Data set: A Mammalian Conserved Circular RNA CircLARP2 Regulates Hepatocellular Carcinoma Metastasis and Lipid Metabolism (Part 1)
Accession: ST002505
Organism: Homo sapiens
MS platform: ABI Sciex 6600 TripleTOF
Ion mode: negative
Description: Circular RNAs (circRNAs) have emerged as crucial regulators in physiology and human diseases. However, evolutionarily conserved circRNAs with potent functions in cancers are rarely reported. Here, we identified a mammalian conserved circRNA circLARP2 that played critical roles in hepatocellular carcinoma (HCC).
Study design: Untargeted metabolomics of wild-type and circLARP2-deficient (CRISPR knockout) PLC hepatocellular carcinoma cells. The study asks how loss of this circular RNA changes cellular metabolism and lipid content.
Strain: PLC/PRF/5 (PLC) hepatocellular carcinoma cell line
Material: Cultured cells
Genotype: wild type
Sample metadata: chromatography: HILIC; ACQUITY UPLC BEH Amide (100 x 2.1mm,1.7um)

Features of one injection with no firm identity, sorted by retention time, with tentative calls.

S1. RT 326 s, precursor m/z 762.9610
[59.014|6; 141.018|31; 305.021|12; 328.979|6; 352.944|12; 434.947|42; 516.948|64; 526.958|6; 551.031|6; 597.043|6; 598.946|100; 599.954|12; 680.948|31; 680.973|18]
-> Reads as salt cluster ion (C16H27O20PNa5K2-). Estimated probability 0.89.

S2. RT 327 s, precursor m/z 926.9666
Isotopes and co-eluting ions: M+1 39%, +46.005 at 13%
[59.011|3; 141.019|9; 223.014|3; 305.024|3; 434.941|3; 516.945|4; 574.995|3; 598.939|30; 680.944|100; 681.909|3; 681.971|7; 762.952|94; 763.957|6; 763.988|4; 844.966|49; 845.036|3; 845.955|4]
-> Reads as salt cluster ion (C20H33O24PNa7K2-). A better scan would help confirm this. Estimated probability 0.89.

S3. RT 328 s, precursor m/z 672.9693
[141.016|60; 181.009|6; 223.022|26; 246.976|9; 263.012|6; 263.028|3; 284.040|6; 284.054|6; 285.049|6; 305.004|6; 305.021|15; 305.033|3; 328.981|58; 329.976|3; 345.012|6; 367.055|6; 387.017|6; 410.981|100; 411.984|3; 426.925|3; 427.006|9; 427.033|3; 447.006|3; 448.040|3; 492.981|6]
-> Reads as salt cluster ion (C12H20N2O19Na6K-). Estimated probability 0.74.

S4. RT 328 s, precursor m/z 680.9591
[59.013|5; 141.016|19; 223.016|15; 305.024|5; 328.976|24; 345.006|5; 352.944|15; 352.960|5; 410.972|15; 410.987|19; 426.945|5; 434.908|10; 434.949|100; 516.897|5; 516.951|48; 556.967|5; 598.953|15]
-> Reads as inorganic or metal-containing ion. Estimated probability 0.80.

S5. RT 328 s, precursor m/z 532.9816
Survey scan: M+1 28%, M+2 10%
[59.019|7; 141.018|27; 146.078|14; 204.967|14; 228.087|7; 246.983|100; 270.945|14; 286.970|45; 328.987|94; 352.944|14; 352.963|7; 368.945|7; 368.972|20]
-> Reads as inorganic or metal-containing ion. Estimated probability 0.80.

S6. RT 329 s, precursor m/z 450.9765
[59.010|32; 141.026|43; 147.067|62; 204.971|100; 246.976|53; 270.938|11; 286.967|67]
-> Reads as inorganic or metal-containing ion. Estimated probability 0.80.

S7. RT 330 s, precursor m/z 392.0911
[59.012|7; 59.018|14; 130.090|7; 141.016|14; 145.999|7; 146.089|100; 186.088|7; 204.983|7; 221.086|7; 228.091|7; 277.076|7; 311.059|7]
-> Tentative formulas, best first: C15H17F3N3O4S- (100% of fragment height). The first would be C15H18F3N3O4S as [M-H]-. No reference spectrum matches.

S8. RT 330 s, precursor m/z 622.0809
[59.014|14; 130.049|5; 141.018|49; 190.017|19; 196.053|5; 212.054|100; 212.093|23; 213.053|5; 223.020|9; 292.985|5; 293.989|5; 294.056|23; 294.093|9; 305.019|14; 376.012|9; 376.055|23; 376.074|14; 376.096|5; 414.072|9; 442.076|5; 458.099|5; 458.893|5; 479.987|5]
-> By mass alone: 59.014 C2H3O2-. Formula: undetermined. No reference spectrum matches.

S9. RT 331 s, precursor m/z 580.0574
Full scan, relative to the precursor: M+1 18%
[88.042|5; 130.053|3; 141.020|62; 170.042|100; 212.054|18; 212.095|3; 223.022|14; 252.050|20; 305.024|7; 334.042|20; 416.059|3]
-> Tentative formulas, best first: C15H24N3O17P2- (93% of fragment height). The first would be C15H25N3O17P2 as [M-H]-. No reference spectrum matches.

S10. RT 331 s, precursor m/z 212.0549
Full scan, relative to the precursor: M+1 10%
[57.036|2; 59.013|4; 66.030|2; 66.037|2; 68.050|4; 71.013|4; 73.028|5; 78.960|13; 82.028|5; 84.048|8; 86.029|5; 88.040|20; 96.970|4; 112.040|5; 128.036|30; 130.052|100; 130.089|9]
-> Tentative formulas, best first: C9H10NO5- (64% of fragment height). The first would be C9H11NO5 as [M-H]-. Under C9H10NO5-: peaks explained: 130.052 C5H8NO3-, 128.036 C5H6NO3-, 112.040 C5H6NO2-, 88.040 C3H6NO2-, 82.028 C4H4NO-. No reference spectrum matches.

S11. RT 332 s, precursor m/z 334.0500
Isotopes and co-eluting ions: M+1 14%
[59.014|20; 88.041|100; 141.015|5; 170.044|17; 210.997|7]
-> By mass alone: 88.041 C3H6NO2-, 59.014 C2H3O2-. Formula: undetermined. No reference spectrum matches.

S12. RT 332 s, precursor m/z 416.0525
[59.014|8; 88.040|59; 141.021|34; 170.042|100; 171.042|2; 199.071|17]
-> By mass alone: 88.040 C3H6NO2-, 59.014 C2H3O2-. Tentative formulas, best first: C20H15ClNO7- (100% of fragment height); C19H15NO8P- (100% of fragment height). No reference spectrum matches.

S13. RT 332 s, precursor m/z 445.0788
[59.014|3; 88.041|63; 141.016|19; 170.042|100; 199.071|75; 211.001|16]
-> By mass alone: 88.041 C3H6NO2-. Tentative formulas, best first: C13H23N2O11P2- (100% of fragment height). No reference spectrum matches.

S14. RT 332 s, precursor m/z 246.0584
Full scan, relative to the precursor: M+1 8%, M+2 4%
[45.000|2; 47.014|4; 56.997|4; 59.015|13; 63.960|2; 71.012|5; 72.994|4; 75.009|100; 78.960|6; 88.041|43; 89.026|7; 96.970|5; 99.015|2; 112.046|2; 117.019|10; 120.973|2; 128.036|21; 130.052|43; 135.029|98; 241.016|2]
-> By mass alone: 88.041 C3H6NO2-, 75.009 C2H3O3-, 59.015 C2H3O2-. Tentative formulas, best first: C10H13FNO3S- (82% of fragment height). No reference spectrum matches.

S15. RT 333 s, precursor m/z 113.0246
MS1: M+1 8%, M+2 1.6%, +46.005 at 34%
[41.002|25 <C2HO- (loss of C3H4O2)>; 43.018|25 <C2H3O- (loss of C3H2O2)>; 45.001|100; 55.018|75 <C3H3O- (loss of C2H2O2)>; 69.002|25; 84.022|50]
-> Ion formula probably C5H5O3-. Estimated probability 0.72.
Structure candidates for C5H6O3 [M-H]-, most likely first: CC1=C(O)C(=O)CO1: 0.44 | 2,3-dihydroxy-4-methylcyclobut-2-en-1-one, CC1C(=O)C(O)=C1O: 0.08 | something else: 0.48

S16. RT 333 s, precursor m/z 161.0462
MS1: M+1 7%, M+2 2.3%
[40.021|9; 41.004|19 <C2HO->; 43.021|19; 44.996|19; 51.028|19; 55.021|37 <C3H3O->; 57.031|19; 57.036|28 <C3H5O->; 59.016|19; 67.023|28; 71.018|37; 73.029|9 <C3H5O2- (loss of C3H4O3)>; 84.022|37; 85.028|100 <C4H5O2- (loss of C2H4O3)>; 95.014|19 <C5H3O2- (loss of CH6O3)>; 116.924|9; 133.039|9]
-> Ion formula probably C6H9O5-. A better scan would help confirm this. Estimated probability 0.72.
Structure candidates for C6H10O5 [M-H]-, most likely first: 2-(hydroxymethyl)-5-(hydroxymethylidene)oxolane-3,4-diol, OC=C1OC(CO)C(O)C1O: 0.09 | 1,6-anhydro-b-glucose, OC1C2COC(O2)C(O)C1O: 0.04 | 2-(hydroxymethylidene)oxane-3,4,5-triol, OC=C1OCC(O)C(O)C1O: 0.03 | 3-Deoxyglucosone, O=CC(=O)CC(O)C(O)CO: 0.03 | something else: 0.81
